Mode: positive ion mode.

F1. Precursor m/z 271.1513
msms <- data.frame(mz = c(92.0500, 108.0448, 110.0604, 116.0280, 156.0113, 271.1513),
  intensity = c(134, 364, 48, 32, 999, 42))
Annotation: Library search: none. No confident formula. By mass alone: 108.0448 C6H6NO+. Observed at 4.3 min.

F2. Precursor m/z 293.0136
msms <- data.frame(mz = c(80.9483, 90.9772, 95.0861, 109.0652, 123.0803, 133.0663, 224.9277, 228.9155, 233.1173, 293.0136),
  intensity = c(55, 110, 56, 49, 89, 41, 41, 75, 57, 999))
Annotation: The ion is C9H10N4NaO2S2+. Another ion of the same compound would help confirm this. Observed at 4.3 min.

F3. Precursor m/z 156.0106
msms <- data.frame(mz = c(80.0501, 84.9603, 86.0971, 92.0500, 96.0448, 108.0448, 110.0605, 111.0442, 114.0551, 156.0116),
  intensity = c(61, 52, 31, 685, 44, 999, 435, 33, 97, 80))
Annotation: C6H6NO2S+; most likely C6H5NO2S as [M+H]+. No structure assigned. Observed at 4.7 min.
Annotated peaks: m/z 80.0501 C5H6N+ loss of CO2S; m/z 92.0500 C6H6N+ loss of O2S; m/z 96.0448 C5H6NO+ loss of COS; m/z 108.0448 C6H6NO+ loss of OS; m/z 156.0116 C6H6NO2S+ (precursor)

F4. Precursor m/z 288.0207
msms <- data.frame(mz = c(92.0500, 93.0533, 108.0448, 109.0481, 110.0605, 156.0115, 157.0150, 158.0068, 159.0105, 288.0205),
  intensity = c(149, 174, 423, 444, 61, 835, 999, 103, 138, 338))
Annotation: The ion is C10H11ClN3O3S+. Observed at 4.7 min.
Annotated peaks: m/z 92.0500 C6H6N+ loss of C4H5ClN2O3S; m/z 108.0448 C6H6NO+ loss of C4H5ClN2O2S; m/z 110.0605 C6H8NO+ loss of C4H3ClN2O2S; m/z 156.0115 C6H6NO2S+ loss of C4H5ClN2O; m/z 159.0105 C4H5N3O2S+•; m/z 288.0205 C10H11ClN3O3S+ (precursor)

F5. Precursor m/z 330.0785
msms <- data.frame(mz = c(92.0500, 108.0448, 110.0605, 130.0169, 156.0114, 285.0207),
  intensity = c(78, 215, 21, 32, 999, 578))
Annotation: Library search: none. No confident formula. Neutral losses: C2H7N to 285.0207. By mass alone: 108.0448 C6H6NO+, 92.0500 C6H6N+. Observed at 4.8 min.

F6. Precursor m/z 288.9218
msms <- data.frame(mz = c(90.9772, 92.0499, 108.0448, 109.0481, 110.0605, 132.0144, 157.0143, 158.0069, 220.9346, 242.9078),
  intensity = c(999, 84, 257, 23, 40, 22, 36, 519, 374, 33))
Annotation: Reads as inorganic or metal-containing ion. This scan alone may not settle the call. Observed at 4.9 min.

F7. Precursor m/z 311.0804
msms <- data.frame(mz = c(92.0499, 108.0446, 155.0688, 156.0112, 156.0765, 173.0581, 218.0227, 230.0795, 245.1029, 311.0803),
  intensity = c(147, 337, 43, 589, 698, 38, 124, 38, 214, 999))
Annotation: Likely Sulfadimethoxine, COc1cc(NS(=O)(=O)c2ccc(N)cc2)nc(OC)n1 (C12H14N4O4S, [M+H]+). Observed at 6.1 min.
Structure candidates for C12H14N4O4S [M+H]+, most likely first: Sulfadimethoxine, COc1cc(NS(=O)(=O)c2ccc(N)cc2)nc(OC)n1: 79%; sulphamoprine, COc1cc(OC)nc(NS(=O)(=O)c2ccc(N)cc2)n1: 9%; Sulfadoxine, COc1ncnc(NS(=O)(=O)c2ccc(N)cc2)c1OC: 5%; other: 7%
Annotated peaks: m/z 92.0499 C6H6N+; m/z 108.0446 C6H6NO+; m/z 156.0112 C6H6NO2S+ loss of C6H9N3O2; m/z 156.0765 C6H10N3O2+ loss of C6H5NO2S; m/z 218.0227 C6H8N3O4S+ loss of C6H7N; m/z 311.0803 C12H15N4O4S+ (precursor)

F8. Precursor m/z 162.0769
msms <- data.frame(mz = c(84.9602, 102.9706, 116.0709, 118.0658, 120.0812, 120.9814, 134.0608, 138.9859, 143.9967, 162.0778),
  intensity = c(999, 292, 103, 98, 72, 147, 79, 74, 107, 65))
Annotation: Tentative composition C6H12NO4+. Some main peaks are unassigned, so the spectrum may be mixed. Observed at 6.1 min.

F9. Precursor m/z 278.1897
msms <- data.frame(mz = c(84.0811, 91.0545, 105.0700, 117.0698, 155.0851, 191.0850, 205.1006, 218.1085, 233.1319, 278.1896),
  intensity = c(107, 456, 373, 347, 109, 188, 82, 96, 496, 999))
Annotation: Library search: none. No confident formula. Neutral losses: C2H7N to 233.1319. By mass alone: 117.0698 C9H9+, 105.0700 C8H9+, 91.0545 C7H7+, 84.0811 C5H10N+. Possible markers: 91.0545 (benzyl or tropylium), 84.0811 (lysine or pipecolate immonium). Observed at 7.4 min.

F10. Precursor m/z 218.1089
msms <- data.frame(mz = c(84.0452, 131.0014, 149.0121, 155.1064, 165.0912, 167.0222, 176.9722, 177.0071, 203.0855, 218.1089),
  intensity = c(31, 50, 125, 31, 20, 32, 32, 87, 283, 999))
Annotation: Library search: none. No confident formula. Observed at 7.4 min.

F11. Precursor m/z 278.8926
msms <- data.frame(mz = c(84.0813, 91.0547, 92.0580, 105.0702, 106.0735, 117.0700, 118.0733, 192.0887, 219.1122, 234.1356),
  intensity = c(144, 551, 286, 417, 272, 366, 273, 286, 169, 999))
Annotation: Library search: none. No confident formula. Observed at 7.4 min.

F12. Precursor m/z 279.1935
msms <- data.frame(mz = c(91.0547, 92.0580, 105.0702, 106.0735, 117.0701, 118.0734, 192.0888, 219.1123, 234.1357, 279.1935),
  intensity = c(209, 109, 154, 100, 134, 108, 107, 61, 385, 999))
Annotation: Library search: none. No confident formula. Neutral losses: C2H7N to 234.1357. Observed at 7.4 min.

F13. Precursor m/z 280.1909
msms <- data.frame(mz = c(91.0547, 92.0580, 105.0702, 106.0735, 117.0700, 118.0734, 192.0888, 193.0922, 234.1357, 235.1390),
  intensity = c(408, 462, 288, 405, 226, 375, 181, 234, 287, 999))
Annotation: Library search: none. No confident formula. By mass alone: 117.0700 C9H9+, 105.0702 C8H9+, 91.0547 C7H7+. Possible markers: 91.0547 (benzyl or tropylium). Observed at 7.4 min.

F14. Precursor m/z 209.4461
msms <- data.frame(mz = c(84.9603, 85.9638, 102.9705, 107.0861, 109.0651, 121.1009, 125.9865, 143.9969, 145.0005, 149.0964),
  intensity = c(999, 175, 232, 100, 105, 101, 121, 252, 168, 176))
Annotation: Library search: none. No confident formula. Observed at 7.5 min.

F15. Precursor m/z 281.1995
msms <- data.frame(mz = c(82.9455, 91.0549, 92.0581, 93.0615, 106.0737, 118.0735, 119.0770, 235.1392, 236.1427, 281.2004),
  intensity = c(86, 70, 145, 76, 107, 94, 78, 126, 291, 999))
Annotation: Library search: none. No confident formula. Neutral losses: C2H7N to 236.1427. By mass alone: 91.0549 C7H7+. Possible markers: 91.0549 (benzyl or tropylium). Observed at 7.5 min.

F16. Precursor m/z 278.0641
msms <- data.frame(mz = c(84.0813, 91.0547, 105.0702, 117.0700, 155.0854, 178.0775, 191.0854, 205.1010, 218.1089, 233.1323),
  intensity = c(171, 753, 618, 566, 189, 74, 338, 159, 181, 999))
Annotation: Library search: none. No confident formula. By mass alone: 117.0700 C9H9+, 91.0547 C7H7+, 84.0813 C5H10N+. Possible markers: 91.0547 (benzyl or tropylium), 84.0813 (lysine or pipecolate immonium). Observed at 7.5 min.

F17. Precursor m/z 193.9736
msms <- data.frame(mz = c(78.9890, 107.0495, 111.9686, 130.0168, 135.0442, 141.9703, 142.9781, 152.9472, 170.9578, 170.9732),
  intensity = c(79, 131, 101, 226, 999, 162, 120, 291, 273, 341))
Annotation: Reads as inorganic or metal-containing ion. Observed at 7.6 min.

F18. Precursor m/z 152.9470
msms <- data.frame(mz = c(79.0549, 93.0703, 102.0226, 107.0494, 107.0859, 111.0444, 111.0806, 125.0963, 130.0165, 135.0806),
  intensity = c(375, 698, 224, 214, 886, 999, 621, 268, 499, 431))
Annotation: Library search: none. No confident formula. Observed at 7.6 min.

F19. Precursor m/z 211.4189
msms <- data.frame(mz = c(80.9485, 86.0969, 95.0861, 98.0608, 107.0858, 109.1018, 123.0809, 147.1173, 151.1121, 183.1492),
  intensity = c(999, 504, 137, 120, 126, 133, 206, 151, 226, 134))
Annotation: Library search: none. No confident formula. Observed at 7.6 min.

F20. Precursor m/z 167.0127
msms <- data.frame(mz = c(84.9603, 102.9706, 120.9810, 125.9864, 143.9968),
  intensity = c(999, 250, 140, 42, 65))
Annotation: Reads as inorganic or metal-containing ion. Observed at 7.7 min.

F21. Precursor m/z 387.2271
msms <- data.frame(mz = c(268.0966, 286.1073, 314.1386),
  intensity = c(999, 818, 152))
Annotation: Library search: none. Tentative formulas, best first: C22H31N2O4+ 0.09. Observed at 9.4 min.

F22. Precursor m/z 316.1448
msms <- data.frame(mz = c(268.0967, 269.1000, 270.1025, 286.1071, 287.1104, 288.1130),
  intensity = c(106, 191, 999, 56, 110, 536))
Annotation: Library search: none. Tentative formulas, best first: C20H18N3O+ 0.71. If right, neutral C20H17N3O, [M+H]+. Assuming C20H18N3O+: peaks explained: 288.1130 C18H14N3O+, 270.1025 C18H12N3+. Observed at 9.5 min.

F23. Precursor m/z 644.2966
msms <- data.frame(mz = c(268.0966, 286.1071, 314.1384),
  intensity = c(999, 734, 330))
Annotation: The ion is C36H42N3O8+. Another ion of the same compound would help confirm this. Observed at 9.5 min.

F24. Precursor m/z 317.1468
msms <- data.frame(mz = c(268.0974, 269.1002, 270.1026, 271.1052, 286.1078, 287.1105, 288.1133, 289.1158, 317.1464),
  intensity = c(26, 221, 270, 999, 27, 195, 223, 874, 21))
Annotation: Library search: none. No confident formula. Neutral losses: C2H4 to 289.1158, C2H6O to 271.1052. Observed at 9.5 min.

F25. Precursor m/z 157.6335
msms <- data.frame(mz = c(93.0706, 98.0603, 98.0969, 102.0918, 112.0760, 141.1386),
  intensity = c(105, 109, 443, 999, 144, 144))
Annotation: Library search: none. No confident formula. Observed at 9.6 min.

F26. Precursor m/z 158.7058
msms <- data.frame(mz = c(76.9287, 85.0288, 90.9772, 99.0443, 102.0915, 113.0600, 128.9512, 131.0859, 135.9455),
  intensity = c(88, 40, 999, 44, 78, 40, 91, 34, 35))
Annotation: Reads as inorganic or metal-containing ion. Observed at 9.6 min.

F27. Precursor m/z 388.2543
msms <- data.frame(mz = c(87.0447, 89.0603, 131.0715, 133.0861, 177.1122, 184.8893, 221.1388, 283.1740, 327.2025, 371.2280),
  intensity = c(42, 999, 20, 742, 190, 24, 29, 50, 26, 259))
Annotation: [M+NH4]+ of C16H34O9; best candidate, uncertain: Octaethylene glycol, OCCOCCOCCOCCOCCOCCOCCOCCO. Likely class: Organooxygen compounds. Observed at 10.6 min.
Structure candidates for C16H34O9 [M+NH4]+, most likely first: Octaethylene glycol, OCCOCCOCCOCCOCCOCCOCCOCCO: 52%; other: 48%
Annotated peaks: m/z 87.0447 C4H7O2+; m/z 89.0603 C4H9O2+; m/z 133.0861 C6H13O3+; m/z 177.1122 C8H17O4+; m/z 371.2280 C16H35O9+ loss of NH3

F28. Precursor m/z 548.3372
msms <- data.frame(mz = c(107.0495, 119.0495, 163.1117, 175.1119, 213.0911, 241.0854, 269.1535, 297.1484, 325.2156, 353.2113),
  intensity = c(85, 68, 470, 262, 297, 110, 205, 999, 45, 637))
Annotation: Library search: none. Tentative formulas, best first: C34H46NO5+ 0.73. Assuming C34H46NO5+: fragments: 353.2113 C23H29O3+, 297.1484 C19H21O3+, 269.1535 C18H21O2+, 213.0911 C14H13O2+, 175.1119 C12H15O+, 163.1117 C11H15O+, 119.0495 C8H7O+, 107.0495 C7H7O+. Observed at 11.0 min.

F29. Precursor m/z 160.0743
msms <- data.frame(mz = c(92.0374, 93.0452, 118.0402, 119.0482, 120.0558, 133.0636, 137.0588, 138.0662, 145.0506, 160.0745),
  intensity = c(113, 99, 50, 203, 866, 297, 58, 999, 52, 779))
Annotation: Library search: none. No confident formula. Neutral losses: HCN to 133.0636. By mass alone: 120.0558 C6H6N3+, 93.0452 C5H5N2+. Observed at 11.2 min.

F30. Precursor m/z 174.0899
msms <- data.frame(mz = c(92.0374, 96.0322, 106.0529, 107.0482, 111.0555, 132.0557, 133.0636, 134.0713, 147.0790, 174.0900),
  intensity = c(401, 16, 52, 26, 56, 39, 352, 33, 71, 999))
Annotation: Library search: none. No confident formula. Neutral losses: HCN to 147.0790. By mass alone: 134.0713 C7H8N3+, 132.0557 C7H6N3+. Observed at 12.9 min.

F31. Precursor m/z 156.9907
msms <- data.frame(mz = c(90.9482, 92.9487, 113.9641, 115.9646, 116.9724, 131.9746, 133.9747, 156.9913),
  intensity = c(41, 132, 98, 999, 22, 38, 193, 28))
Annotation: Reads as inorganic or metal-containing ion. Observed at 13.1 min.

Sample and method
Instrument: Q Exactive
Preparation in this study: XAD resin in situ extraction of marine sediment; methanol elution; LC-MS/MS on Q Exactive.
Study design: Marine sediment was sampled with XAD resin used for in situ extraction of metabolites, and analysed by LC-MS/MS. Runs include sediment extracts, blanks, process controls and a QC.
Run details: run type: pooled QC
Title: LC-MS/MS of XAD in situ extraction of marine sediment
